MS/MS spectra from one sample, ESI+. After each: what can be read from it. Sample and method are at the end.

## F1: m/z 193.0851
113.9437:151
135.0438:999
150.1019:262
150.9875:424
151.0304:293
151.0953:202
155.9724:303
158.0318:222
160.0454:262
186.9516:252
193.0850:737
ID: Ion formula probably C11H13O3+. RT 2.2 min.

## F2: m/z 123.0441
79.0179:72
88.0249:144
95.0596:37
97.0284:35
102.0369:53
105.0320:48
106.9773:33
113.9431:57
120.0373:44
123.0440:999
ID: Ion formula probably C7H7O2+. RT 2.4 min.

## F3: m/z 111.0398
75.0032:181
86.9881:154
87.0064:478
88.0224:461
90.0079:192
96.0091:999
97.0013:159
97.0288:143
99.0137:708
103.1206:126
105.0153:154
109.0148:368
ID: Unassigned. RT 3.7 min.

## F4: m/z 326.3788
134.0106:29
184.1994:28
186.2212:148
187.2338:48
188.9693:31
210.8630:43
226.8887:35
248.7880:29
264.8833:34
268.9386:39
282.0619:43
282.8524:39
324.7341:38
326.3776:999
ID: [M]+ of C22H48N; a weak lead is Didecyl-dimethylammonium, CCCCCCCCCC[N+](C)(C)CCCCCCCCCC or something close to it. RT 5.7 min.

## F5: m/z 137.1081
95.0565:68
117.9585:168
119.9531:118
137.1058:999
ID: Ion formula probably C8H13N2+. This scan alone may not settle the call. RT 12.5 min.

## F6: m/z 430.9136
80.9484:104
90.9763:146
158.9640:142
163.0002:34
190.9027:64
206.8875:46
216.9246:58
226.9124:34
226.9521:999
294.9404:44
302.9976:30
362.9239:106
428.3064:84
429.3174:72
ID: Likely inorganic or metal-containing ion. RT 13.1 min.

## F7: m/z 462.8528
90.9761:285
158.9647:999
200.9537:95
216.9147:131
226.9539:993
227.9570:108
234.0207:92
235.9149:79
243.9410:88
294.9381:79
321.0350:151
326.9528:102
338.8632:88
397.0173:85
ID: Likely inorganic or metal-containing ion. This scan alone may not settle the call. RT 13.8 min.

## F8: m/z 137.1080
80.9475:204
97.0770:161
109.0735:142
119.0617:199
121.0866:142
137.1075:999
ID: Ion formula probably C8H13N2+. This scan alone may not settle the call. RT 13.9 min.

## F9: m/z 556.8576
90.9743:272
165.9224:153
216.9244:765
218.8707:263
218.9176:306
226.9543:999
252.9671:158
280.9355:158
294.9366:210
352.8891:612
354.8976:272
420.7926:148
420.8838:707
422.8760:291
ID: Ranked ion formulas (unconfirmed): C10H13BrCl2KN2O13+ (84% of fragment height). Top candidate: [M+K]+ of C10H13BrCl2N2O13. Assuming C10H13BrCl2KN2O13+: assigned ions: 422.8760 C7H11BrCl2KN2O7+, 165.9224 C2H3Cl2KNO+. RT 14.5 min.

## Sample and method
Source: Mus musculus
MS platform: maXis
This injection: health: autism spectrum disorder model
Title: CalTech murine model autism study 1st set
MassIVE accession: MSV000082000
